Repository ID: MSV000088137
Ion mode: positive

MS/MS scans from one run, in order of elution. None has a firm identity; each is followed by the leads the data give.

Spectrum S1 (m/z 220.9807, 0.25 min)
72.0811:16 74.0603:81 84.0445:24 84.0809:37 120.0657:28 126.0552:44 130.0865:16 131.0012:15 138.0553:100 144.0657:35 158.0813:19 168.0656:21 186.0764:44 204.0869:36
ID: Unknown.

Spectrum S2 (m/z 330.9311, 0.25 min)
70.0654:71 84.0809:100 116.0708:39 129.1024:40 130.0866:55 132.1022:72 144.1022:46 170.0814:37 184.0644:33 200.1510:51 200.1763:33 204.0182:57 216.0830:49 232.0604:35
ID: Fragments with one fitting formula: 130.0866 C6H12NO2+, 129.1024 C6H13N2O+, 116.0708 C5H10NO2+, 84.0809 C5H10N+, 70.0654 C4H8N+. Often a marker: 84.0809 (lysine or pipecolate immonium), 70.0654 (proline immonium); isomers are possible.

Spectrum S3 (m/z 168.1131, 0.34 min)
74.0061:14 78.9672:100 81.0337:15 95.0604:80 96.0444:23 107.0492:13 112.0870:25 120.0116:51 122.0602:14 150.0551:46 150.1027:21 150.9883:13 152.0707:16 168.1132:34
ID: Ion C8H14N3O+, likely [M+H]+ of C8H13N3O; structure open.

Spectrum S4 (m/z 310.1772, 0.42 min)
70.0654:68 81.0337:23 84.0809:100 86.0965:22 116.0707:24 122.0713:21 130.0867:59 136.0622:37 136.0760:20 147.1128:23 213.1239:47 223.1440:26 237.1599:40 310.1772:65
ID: Ranked ion formulas (unconfirmed): C15H24N3O4+ (94% of fragment height). The first would be C15H23N3O4 as [M+H]+. Under C15H24N3O4+: peaks explained: 237.1599 C13H21N2O2+, 223.1440 C12H19N2O2+, 213.1239 C10H17N2O3+, 147.1128 C6H15N2O2+, 136.0760 C8H10NO+, 130.0867 C6H12NO2+, 122.0713 C6H8N3+, 116.0707 C5H10NO2+, 86.0965 C5H12N+, 84.0809 C5H10N+, 81.0337 C5H5O+, 70.0654 C4H8N+.

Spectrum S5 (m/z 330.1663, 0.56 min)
70.0654:100[C4H8N+] 72.0811:33[C4H10N+] 84.0809:22[C5H10N+] 86.0965:11[C5H12N+] 88.0394:12[C3H6NO2+] 90.0550:10[C3H8NO2+] 116.0707:11[C5H10NO2+] 185.0925:62[C8H13N2O3+ (loss of C6H11NO3)] 197.1288:12[C10H17N2O2+ (loss of C4H7NO4)] 213.0873:31[C9H13N2O4+ (loss of C5H11NO2)] 215.1390:52[C10H19N2O3+ (loss of C4H5NO3)] 225.1232:11[C11H17N2O3+ (loss of C3H7NO3)] 295.1290:12[C14H19N2O5+ (loss of H2O + NH3)] 330.1671:12[precursor]
ID: Tentatively Asp-Pro-Val, CC(C)C(NC(=O)C1CCCN1C(=O)C(N)CC(=O)O)C(=O)O or a related isomer (C14H23N3O6, [M+H]+). Likely class: Carboxylic acids and derivatives. Estimated probability 0.65.
Ranked candidates for C14H23N3O6 [M+H]+: 65% Asp-Pro-Val, CC(C)C(NC(=O)C1CCCN1C(=O)C(N)CC(=O)O)C(=O)O | 35% not listed

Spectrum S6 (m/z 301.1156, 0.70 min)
70.0654:28[C4H8N+] 72.0810:18[C4H10N+] 84.0809:40[C5H10N+] 86.0965:51[C5H12N+] 130.0864:15[C6H12NO2+ (loss of C8H6NNaO2)] 132.0658:19[C5H10NO3+ (loss of C9H8NNaO)] 132.1022:16[C6H14NO2+ (loss of C8H4NNaO2)] 138.0530:22[C5H9NNaO2+ (loss of C9H9NO2)] 143.1182:18[C7H15N2O+ (loss of C7H3NaO3)] 172.0716:17 184.1089:14 204.0635:71[C9H11NNaO3+ (loss of C5H7NO)] 223.1080:16[C11H15N2O3+ (loss of C3H3NaO)] 301.1157:100[precursor]
ID: Ion C14H18N2NaO4+, likely [M+Na]+ of C14H18N2O4; structure open. Likely class: Carboxylic acids and derivatives. Another ion of the same compound would help confirm this. Estimated probability 0.80.

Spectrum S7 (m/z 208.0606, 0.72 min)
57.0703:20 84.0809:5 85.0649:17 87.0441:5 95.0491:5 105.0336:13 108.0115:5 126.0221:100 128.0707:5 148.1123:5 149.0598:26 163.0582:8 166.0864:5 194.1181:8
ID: Ion formula C10H10NO4+; adduct and structure open. This scan alone may not settle the call. Much of the strong signal is not assigned to this ion.

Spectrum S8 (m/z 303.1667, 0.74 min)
70.0654:23[C4H8N+] 72.0811:34[C4H10N+] 84.0809:100[C5H10N+] 86.0965:93[C5H12N+] 98.0965:19[C6H12N+] 110.0714:38[C5H8N3+ (loss of C7H15NO5)] 116.0707:19[C5H10NO2+ (loss of C7H13N3O3)] 127.0504:20[C5H7N2O2+ (loss of C7H16N2O3)] 128.0708:21[C6H10NO2+ (loss of C6H13N3O3)] 130.0867:55[C6H12NO2+ (loss of C6H11N3O3)] 132.1022:19[C6H14NO2+ (loss of C6H9N3O3)] 143.1181:27[C7H15N2O+ (loss of C5H8N2O4)] 189.1237:30[C8H17N2O3+ (loss of C4H6N2O2)] 223.1075:28[C11H15N2O3+ (loss of CH8N2O2)]
ID: Ion C12H23N4O5+, likely [M+H]+ of C12H22N4O5; structure open. This scan alone may not settle the call. Estimated probability 0.81.
Ranked candidates for C12H22N4O5 [M+H]+: 9% Asn-Gly-Ile, CCC(C)C(NC(=O)CNC(=O)C(N)CC(N)=O)C(=O)O | 5% Asn-Gly-Leu, CC(C)CC(NC(=O)CNC(=O)C(N)CC(N)=O)C(=O)O | 86% not listed

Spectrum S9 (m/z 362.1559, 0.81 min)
84.0809:19[C5H10N+] 86.0965:88[C5H12N+] 88.0394:34[C3H6NO2+] 132.1023:58[C6H14NO2+] 159.0763:10[C6H11N2O3+] 167.0454:8[C7H7N2O3+ (loss of C7H17NO5)] 185.0561:100[C7H9N2O4+ (loss of C7H15NO4)] 201.1240:13[C9H17N2O3+ (loss of C5H7NO5)] 203.0668:56[C7H11N2O5+ (loss of C7H13NO3)] 231.0614:36[C8H11N2O6+ (loss of C6H13NO2)] 233.1283:7[C13H17N2O2+ (loss of CH7NO6)] 247.1282:12[C10H19N2O5+ (loss of C4H5NO3)] 298.1399:7[C13H20N3O5+ (loss of CH2O2 + H2O)] 309.1809:12
ID: Ion C14H24N3O8+, likely [M+H]+ of C14H23N3O8; structure open. Likely class: Polypeptides. Estimated probability 0.98.
Ranked candidates for C14H23N3O8 [M+H]+: 6% Asp-Asp-Leu, CC(C)CC(NC(=O)C(CC(=O)O)NC(=O)C(N)CC(=O)O)C(=O)O | 5% Asp-Asp-Ile, CCC(C)C(NC(=O)C(CC(=O)O)NC(=O)C(N)CC(=O)O)C(=O)O | 89% not listed

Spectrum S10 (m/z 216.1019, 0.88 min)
70.0654:15[C4H8N+ (loss of C9H6O2)] 72.0810:42 84.0445:22[C4H6NO+ (loss of C9H8O)] 84.0808:19[C5H10N+ (loss of C8H4O2)] 96.0444:34[C5H6NO+ (loss of C8H8O)] 114.0552:14[C5H8NO2+ (loss of C8H6)] 116.0709:11[C5H10NO2+ (loss of C8H4)] 121.0650:100[C8H9O+ (loss of C5H5NO)] 130.0500:23 142.0501:14 158.1178:23 170.1539:14 198.1129:12 216.1024:24[precursor]
ID: Ion C13H14NO2+, likely [M+H]+ of C13H13NO2; structure open. Estimated probability 0.77.

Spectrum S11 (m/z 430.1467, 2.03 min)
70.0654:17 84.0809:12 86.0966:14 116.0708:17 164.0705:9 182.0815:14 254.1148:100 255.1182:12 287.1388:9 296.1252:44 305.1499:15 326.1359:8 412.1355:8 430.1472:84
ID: Ranked ion formulas (unconfirmed): C17H24N3O10+ (97% of fragment height). Losses from the precursor: C6H8O6 to 254.1148. Fragments with one fitting formula: 116.0708 C5H10NO2+, 86.0966 C5H12N+, 84.0809 C5H10N+, 70.0654 C4H8N+. Often a marker: 70.0654 (proline immonium); isomers are possible.

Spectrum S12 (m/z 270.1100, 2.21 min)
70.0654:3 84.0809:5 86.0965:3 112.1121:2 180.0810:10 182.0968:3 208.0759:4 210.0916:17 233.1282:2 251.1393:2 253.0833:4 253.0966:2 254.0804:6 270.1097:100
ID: Ion formula C11H21KNO4+; adduct and structure open. Another ion of the same compound would help confirm this.

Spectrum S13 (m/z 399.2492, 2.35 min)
70.0655:26[C4H8N+] 84.0809:22[C5H10N+] 86.0965:19[C5H12N+] 116.0707:19[C5H10NO2+] 121.0650:100[C8H9O+] 122.0683:12 138.0918:35[C8H12NO+] 164.0704:15[C9H10NO2+] 248.1283:16 262.1441:10 300.1599:10[C18H22NO3+ (loss of C2H13NO3)] 318.1705:13[C18H24NO4+ (loss of C2H11NO2)] 336.1808:19[C18H26NO5+ (loss of C2H9NO)] 354.1911:34[C18H28NO6+ (loss of C2H7N)]
ID: Ion C20H35N2O6+, likely [M+NH4]+ of C20H31NO6; structure open. Estimated probability 0.76.

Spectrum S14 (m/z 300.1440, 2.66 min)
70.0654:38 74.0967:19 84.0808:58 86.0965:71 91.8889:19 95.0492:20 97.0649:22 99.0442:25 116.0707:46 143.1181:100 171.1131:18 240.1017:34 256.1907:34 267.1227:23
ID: Losses from the precursor: C8H13NO5 to 97.0649. Fragments with one fitting formula: 171.1131 C8H15N2O2+, 143.1181 C7H15N2O+, 116.0707 C5H10NO2+, 99.0442 C5H7O2+, 97.0649 C6H9O+, 95.0492 C6H7O+, 86.0965 C5H12N+, 84.0808 C5H10N+, 74.0967 C4H12N+, 70.0654 C4H8N+. Often a marker: 86.0965 (leucine or isoleucine immonium), 84.0808 (lysine or pipecolate immonium), 70.0654 (proline immonium); isomers are possible.

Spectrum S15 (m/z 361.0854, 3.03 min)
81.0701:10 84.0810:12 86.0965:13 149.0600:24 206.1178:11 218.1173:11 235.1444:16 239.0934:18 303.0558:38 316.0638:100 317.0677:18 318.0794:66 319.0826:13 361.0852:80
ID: Ranked ion formulas (unconfirmed): C17H17N2O5S+ (70% of fragment height). The first would be C17H16N2O5S as [M+H]+. Under C17H17N2O5S+: assigned ions: 318.0794 C16H16NO4S+, 316.0638 C16H14NO4S+, 149.0600 C9H9O2+, 84.0810 C5H10N+, 81.0701 C6H9+. Losses from the precursor: HNCO to 318.0794, CH3NO to 316.0638.

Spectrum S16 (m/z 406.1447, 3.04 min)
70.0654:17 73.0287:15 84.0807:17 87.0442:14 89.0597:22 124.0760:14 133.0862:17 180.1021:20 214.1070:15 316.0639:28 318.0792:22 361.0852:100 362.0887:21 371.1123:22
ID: Fragments with one fitting formula: 133.0862 C6H13O3+, 124.0760 C7H10NO+, 89.0597 C4H9O2+, 87.0442 C4H7O2+, 84.0807 C5H10N+, 73.0287 C3H5O2+, 70.0654 C4H8N+. Often a marker: 133.0862 (polyethylene glycol unit), 89.0597 (polyethylene glycol unit), 84.0807 (lysine or pipecolate immonium); isomers are possible.

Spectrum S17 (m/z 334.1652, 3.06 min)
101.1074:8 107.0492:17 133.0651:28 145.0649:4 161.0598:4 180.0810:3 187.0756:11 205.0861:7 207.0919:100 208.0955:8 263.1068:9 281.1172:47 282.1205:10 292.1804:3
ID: Ion formula C18H24NO5+; adduct and structure open. This scan alone may not settle the call. Much of the strong signal is not assigned to this ion.

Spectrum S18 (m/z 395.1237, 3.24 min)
91.8888:5 97.0649:3 116.0708:5[C5H10NO2+] 124.0759:4 125.0964:3 192.0811:100[C14H10N+] 193.0846:18 194.0970:11[C14H12N+] 220.0759:42[C15H10NO+ (loss of C6H9NO5)] 221.0796:8 237.1022:12[C15H13N2O+ (loss of C6H6O5)] 272.1128:4 272.1518:9 395.1244:10[precursor]
ID: Ion formula probably C21H19N2O6+. Estimated probability 0.65.
Ranked candidates for C21H20N2O7 [M+H-H2O]+: 14% carbamazepine N-glucuronide, O=C(O)C1OC(NC(=O)N2c3ccccc3C=Cc3ccccc32)C(O)C(O)C1O | 86% not listed

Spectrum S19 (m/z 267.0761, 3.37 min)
99.0442:6 109.1013:5 121.1015:5 123.0808:10 183.1022:8 194.0608:6[C13H8NO+ (loss of C2H3NO2)] 196.0760:31[C13H10NO+ (loss of C2HNO2)] 197.0798:6 206.0603:25[C14H8NO+ (loss of CH3NO2)] 224.0710:9[C14H10NO2+ (loss of HNCO)] 249.0658:100[C15H9N2O2+ (loss of H2O)] 249.1488:6 250.0690:23 267.0762:36[precursor]
ID: Ion formula probably C15H11N2O3+. Estimated probability 0.56.

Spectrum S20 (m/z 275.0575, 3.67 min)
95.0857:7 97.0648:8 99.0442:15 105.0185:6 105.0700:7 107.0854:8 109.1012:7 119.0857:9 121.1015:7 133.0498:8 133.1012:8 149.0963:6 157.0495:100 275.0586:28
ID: Ranked ion formulas (unconfirmed): C11H15O6S+ (74% of fragment height). Fragments with one fitting formula: 149.0963 C10H13O+, 133.1012 C10H13+, 133.0498 C5H9O4+, 121.1015 C9H13+, 119.0857 C9H11+, 109.1012 C8H13+, 107.0854 C8H11+, 105.0700 C8H9+, 105.0185 C3H5O4+, 99.0442 C5H7O2+, 97.0648 C6H9O+, 95.0857 C7H11+.

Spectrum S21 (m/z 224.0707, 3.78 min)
93.0699:4 95.0855:3 107.0856:3 113.9639:13 141.9588:9 149.1328:6 155.9749:7 159.9693:6 165.0548:3 177.9568:3 196.0762:100[C13H10NO+ (loss of CO)] 197.0795:15 200.9727:3 224.0706:16[precursor]
ID: Ion formula probably C14H10NO2+. Estimated probability 0.61.

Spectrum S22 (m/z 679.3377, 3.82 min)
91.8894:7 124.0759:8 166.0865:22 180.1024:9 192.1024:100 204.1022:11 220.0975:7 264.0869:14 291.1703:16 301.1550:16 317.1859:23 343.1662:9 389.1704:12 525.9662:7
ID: Ranked ion formulas (unconfirmed): C41H47N2O7+ (86% of fragment height). Fragments with one fitting formula: 124.0759 C7H10NO+.

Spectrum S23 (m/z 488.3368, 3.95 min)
70.0654:44[C4H8N+] 93.0700:22[C7H9+] 95.0855:26[C7H11+] 100.0757:26[C5H10NO+] 121.0648:33[C8H9O+] 121.1014:22[C9H13+] 161.0961:21[C11H13O+] 161.1326:54[C12H17+] 271.2057:100[C19H27O+] 381.2799:33[C26H37O2+ (loss of C3H9NO3)] 410.3047:33[C27H40NO2+ (loss of C2H6O3)] 428.3167:100[C27H42NO3+ (loss of C2H4O2)] 429.3183:31 488.3357:34[precursor]
ID: Ion C29H46NO5+, likely [M+H]+ of C29H45NO5; structure open. Likely class: Steroids and steroid derivatives. Estimated probability 0.89.

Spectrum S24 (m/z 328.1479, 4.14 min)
71.0858:7[C5H11+] 93.0700:6[C7H9+] 109.1013:8[C8H13+] 139.1120:6[C9H15O+ (loss of C9H7N3S)] 157.1223:10 193.0893:8 238.0687:11[C15H12NS+ (loss of C3H10N2O)] 240.0840:44[C15H14NS+ (loss of C3H8N2O)] 241.0879:9 268.1207:5 283.0899:100[C16H15N2OS+ (loss of C2H7N)] 284.0933:21 293.2112:14 298.1318:10
ID: Ion C18H22N3OS+, likely [M+H]+ of C18H21N3OS; structure open. Estimated probability 0.77.

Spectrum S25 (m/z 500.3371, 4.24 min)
81.0701:15[C6H9+] 95.0857:17[C7H11+] 107.0857:20[C8H11+] 110.0602:100[C6H8NO+] 159.1171:20[C12H15+] 192.1025:30[C11H14NO2+] 209.1326:27[C16H17+] 213.1642:16[C16H21+] 227.1432:17[C16H19O+] 319.2418:33[C24H31+ (loss of C6H15NO5)] 337.2526:84[C24H33O+ (loss of C6H13NO4)] 338.2558:29 446.3045:21[C30H40NO2+ (loss of 3 H2O)] 447.3091:18
ID: Tentatively CC(CCC(=O)Nc1ccc(O)cc1)C1CCC2C3C(O)CC4CC(O)CCC4(C)C3CC(O)C12C or a related isomer (C30H45NO5, [M+H]+). Likely class: Steroids and steroid derivatives. Estimated probability 0.52.
Ranked candidates for C30H45NO5 [M+H]+: 9% CC(CCC(=O)Nc1ccc(O)cc1)C1CCC2C3C(O)CC4CC(O)CCC4(C)C3CC(O)C12C | 3% CC(CCC(=O)Nc1ccccc1O)C1CCC2C3C(O)CC4CC(O)CCC4(C)C3CC(O)C12C (in silico) | 88% not listed

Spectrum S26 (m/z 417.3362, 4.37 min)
81.0701:13[C6H9+] 95.0855:16[C7H11+] 97.1013:12[C7H13+] 107.0857:14[C8H11+] 109.1013:20[C8H13+] 121.1014:13[C9H13+] 145.1013:18[C11H13+] 147.1169:12[C11H15+] 207.0919:100 285.1135:12 321.0905:15 376.1207:16 381.3156:17[C27H41O+ (loss of 2 H2O)] 399.3256:12[C27H43O2+ (loss of H2O)]
ID: Ion formula C27H45O3+; adduct and structure open. Likely class: Steroids and steroid derivatives. Estimated probability 0.98.
Ranked candidates for C27H44O3 [M+H]+: 19% epoxy-7alpha-hydroxycholesterol, CC(CCC1OC1(C)C)C1CCC2C3C(O)C=C4CC(O)CCC4(C)C3CCC12C | 13% Calcitriol, C=C1C(=CC=C2CCCC3(C)C2CCC3C(C)CCCC(C)(C)O)CC(O)CC1O | 12% Secalciferol, C=C1CCC(O)CC1=CC=C1CCCC2(C)C1CCC2C(C)CCC(O)C(C)(C)O | 8% Tacalcitol, C=C1C(=CC=C2CCCC3(C)C2CCC3C(C)CCC(O)C(C)C)CC(O)CC1O | 48% not listed

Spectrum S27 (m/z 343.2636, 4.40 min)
81.0700:29[C6H9+] 93.0699:29[C7H9+] 95.0856:37[C7H11+] 107.0855:24[C8H11+] 121.1014:50[C9H13+] 135.1171:30[C10H15+] 227.1792:21[C17H23+ (loss of C6H12O2)] 263.2004:37[C17H27O2+ (loss of C6H8)] 273.1848:74[C18H25O2+ (loss of C5H10)] 281.2267:25[C21H29+ (loss of C2H6O2)] 291.1954:100 307.2415:34[C23H31+ (loss of 2 H2O)] 309.2058:38 325.2525:42[C23H33O+ (loss of H2O)]
ID: Ion formula C23H35O2+; adduct and structure open. Estimated probability 1.00.
Ranked candidates for C23H34O2 [M+H]+: 4% C=C1C2OC2CC23CCC4C(CCC5CC(O)CCC54C)C2CCC13 | 4% CC12CCC(O)CC1CCC1C2CCC23CC4CC4C(=O)C2CCC13 | 92% not listed
